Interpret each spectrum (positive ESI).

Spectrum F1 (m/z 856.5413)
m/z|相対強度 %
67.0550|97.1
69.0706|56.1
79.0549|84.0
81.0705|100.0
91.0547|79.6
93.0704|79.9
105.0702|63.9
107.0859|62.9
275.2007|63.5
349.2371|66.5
Low-mass fragments fit 107.0859 C8H11+, 105.0702 C8H9+, 93.0704 C7H9+, 91.0547 C7H7+. CE 27.5.

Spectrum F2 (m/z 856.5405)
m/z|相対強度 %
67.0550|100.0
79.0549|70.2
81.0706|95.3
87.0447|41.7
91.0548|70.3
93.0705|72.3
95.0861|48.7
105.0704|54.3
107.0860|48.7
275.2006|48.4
Low-mass fragments fit 107.0860 C8H11+, 105.0704 C8H9+, 95.0861 C7H11+, 93.0705 C7H9+, 91.0548 C7H7+. CE 27.5.

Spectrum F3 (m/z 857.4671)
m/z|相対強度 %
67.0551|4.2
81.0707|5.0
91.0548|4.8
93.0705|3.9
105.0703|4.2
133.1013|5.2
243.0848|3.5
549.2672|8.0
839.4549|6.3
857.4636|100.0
Low-mass fragments fit 133.1013 C10H13+, 105.0703 C8H9+. CE 27.5.

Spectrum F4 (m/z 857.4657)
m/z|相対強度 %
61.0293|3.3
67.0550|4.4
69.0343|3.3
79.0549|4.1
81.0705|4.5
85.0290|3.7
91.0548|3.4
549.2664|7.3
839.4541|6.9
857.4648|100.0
Precursor loses H2O to 839.4541. Low-mass fragments fit 91.0548 C7H7+, 81.0705 C6H9+. CE 27.5.

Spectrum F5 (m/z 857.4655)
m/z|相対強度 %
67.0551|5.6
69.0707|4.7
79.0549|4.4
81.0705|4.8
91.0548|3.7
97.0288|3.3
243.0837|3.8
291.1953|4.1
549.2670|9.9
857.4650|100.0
Low-mass fragments fit 97.0288 C5H5O2+, 91.0548 C7H7+. CE 27.5.

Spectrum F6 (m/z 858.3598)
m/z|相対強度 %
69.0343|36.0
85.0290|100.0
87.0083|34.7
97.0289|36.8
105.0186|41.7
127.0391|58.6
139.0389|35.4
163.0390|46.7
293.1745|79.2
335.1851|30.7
Low-mass fragments fit 139.0389 C7H7O3+, 127.0391 C6H7O3+, 105.0186 C3H5O4+, 97.0289 C5H5O2+, 87.0083 C3H3O3+, 85.0290 C4H5O2+. CE 27.5.

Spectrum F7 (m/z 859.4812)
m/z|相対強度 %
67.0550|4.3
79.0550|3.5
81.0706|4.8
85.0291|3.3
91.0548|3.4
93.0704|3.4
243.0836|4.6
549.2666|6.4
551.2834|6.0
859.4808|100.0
Low-mass fragments fit 93.0704 C7H9+, 91.0548 C7H7+. CE 27.5.

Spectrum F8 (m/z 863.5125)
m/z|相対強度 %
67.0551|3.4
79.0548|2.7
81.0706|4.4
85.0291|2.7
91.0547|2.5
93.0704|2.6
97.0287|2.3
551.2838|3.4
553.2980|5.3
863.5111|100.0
Low-mass fragments fit 97.0287 C5H5O2+, 93.0704 C7H9+, 91.0547 C7H7+. CE 27.5.

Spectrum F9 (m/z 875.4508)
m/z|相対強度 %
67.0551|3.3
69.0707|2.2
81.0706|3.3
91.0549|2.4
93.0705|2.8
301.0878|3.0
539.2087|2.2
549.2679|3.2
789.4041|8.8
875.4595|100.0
No annotation. CE 27.5.

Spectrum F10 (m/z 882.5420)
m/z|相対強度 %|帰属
71.0863|13.4|C5H11+
81.0342|29.2|C5H5O+
81.0706|13.0|C6H9+
83.0862|16.0|C6H11+
85.0291|13.7|C4H5O2+
193.1224|23.7|C12H17O2+
211.1329|26.8|C12H19O3+
285.1700|24.9|C15H25O5+
313.2737|38.1|C19H37O3+
523.3994|100.0|C31H55O6+
C43H80NO17+; most likely C43H76O17 as [M+NH4]+. No structure assigned. Confidence 0.81. CE 27.5.

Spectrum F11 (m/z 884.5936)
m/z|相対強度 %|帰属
87.0446|41.1|C4H7O2+
89.0603|100.0|C4H9O2+
131.0704|13.2|C6H11O3+
133.0860|72.9|C6H13O3+
175.0967|12.8|C8H15O4+
177.1122|32.3|C8H17O4+
219.1229|4.9|C10H19O5+
221.1383|6.9|C10H21O5+
Best ion formula, uncertain: C44H86NO16+. Confidence 0.55. CE 27.5.
Chance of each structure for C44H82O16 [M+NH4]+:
CC(C)(C)CC(C)(C)c1ccc(OCCOCCOCCOCCOCCOCCOCCOCCOCCOCCOCCOCCOCCOCCOCCO)cc1 (0.43)
not listed (0.57)

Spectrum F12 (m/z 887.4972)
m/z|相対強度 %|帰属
69.0344|2.3|C4H5O+
85.0291|4.1|C4H5O2+
97.0290|3.6|C5H5O2+
405.1374|3.8|C15H26NaO11+
469.2041|8.6|C21H34NaO10+
497.3072|4.4|C25H46NaO8+
631.2578|6.8|C27H44NaO15+
659.3634|4.8|
725.4461|2.9|C37H66NaO12+
887.4963|100.0|C43H76NaO17+ precursor
C43H76NaO17+; most likely C43H76O17 as [M+Na]+. No structure assigned. Confidence 0.74. CE 27.5.

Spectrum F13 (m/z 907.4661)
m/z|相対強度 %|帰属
67.0550|4.7|C5H7+
81.0706|4.2|C6H9+
85.0290|4.9|C4H5O2+
97.0289|5.1|C5H5O2+
249.1097|7.0|C12H18NaO4+
405.1364|5.1|C15H26NaO11+
467.1895|4.0|C21H32NaO10+
519.2920|6.3|C27H44NaO8+
681.3437|7.3|
907.4656|100.0|C45H72NaO17+ precursor
C45H72NaO17+; most likely C45H72O17 as [M+Na]+. No structure assigned. Confidence 0.84. CE 27.5.

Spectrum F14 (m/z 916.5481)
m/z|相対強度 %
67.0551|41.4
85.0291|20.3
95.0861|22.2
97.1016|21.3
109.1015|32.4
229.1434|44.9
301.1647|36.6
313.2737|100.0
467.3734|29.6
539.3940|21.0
Low-mass fragments fit 109.1015 C8H13+, 97.1016 C7H13+. CE 27.5.

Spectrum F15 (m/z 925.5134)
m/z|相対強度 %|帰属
81.0706|3.3|C6H9+
85.0291|5.7|C4H5O2+
91.0396|3.2|C3H7O3+
97.0290|5.2|C5H5O2+
405.1367|5.4|C15H26NaO11+
485.2361|4.5|C22H38NaO10+
519.2927|6.2|C27H44NaO8+
647.2900|3.7|
681.3462|6.7|
925.5129|100.0|C46H78NaO17+ precursor
Best ion formula, uncertain: C46H78NaO17+. Confidence 0.56. CE 27.5.

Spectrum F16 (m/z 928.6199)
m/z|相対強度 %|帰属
87.0446|43.4|C4H7O2+
89.0603|100.0|C4H9O2+
131.0704|14.6|C6H11O3+
133.0860|67.7|C6H13O3+
175.0966|13.2|C8H15O4+
177.1121|29.0|C8H17O4+
219.1225|5.2|C10H19O5+
221.1381|6.5|C10H21O5+
C46H90NO17+; most likely C46H86O17 as [M+NH4]+. No structure assigned. Confidence 0.71. CE 27.5.
Chance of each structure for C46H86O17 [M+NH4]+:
CC(C)(C)CC(C)(C)c1ccc(OCCOCCOCCOCCOCCOCCOCCOCCOCCOCCOCCOCCOCCOCCOCCOCCO)cc1 (0.41)
CCCCCCCCc1ccc(OCCOCCOCCOCCOCCOCCOCCOCCOCCOCCOCCOCCOCCOCCOCCOCCO)cc1 (0.06)
not listed (0.53)

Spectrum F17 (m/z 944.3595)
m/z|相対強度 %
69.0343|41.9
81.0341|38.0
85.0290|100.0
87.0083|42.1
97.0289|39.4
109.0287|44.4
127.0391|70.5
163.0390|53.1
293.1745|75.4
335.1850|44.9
Low-mass fragments fit 127.0391 C6H7O3+, 109.0287 C6H5O2+, 97.0289 C5H5O2+, 87.0083 C3H3O3+, 85.0290 C4H5O2+. CE 27.5.

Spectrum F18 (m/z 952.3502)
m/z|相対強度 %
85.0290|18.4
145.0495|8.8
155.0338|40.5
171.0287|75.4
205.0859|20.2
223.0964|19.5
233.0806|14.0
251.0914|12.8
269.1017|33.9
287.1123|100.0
Low-mass fragments fit 155.0338 C7H7O4+, 145.0495 C6H9O4+, 85.0290 C4H5O2+. CE 27.5.

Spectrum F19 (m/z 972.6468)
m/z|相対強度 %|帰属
87.0447|49.6|C4H7O2+
89.0603|100.0|C4H9O2+
131.0704|15.2|C6H11O3+
133.0860|80.1|C6H13O3+
175.0968|14.7|C8H15O4+
177.1122|34.6|C8H17O4+
219.1225|6.1|C10H19O5+
221.1387|6.2|C10H21O5+
972.6517|4.1|C48H94NO18+ precursor
Best ion formula, uncertain: C48H94NO18+. Confidence 0.71. CE 27.5.
Chance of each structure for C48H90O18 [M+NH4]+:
CC(C)(C)CC(C)(C)c1ccc(OCCOCCOCCOCCOCCOCCOCCOCCOCCOCCOCCOCCOCCOCCOCCOCCOCCO)cc1 (0.41)
CCCCCCCCc1ccc(OCCOCCOCCOCCOCCOCCOCCOCCOCCOCCOCCOCCOCCOCCOCCOCCOCCO)cc1 (0.09)
not listed (0.50)

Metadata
Study organism: Ardisia japonica
MS platform: Q Exactive
Study: Reference metabolome of Ardisia japonica, several tissues, redundant spectra removed
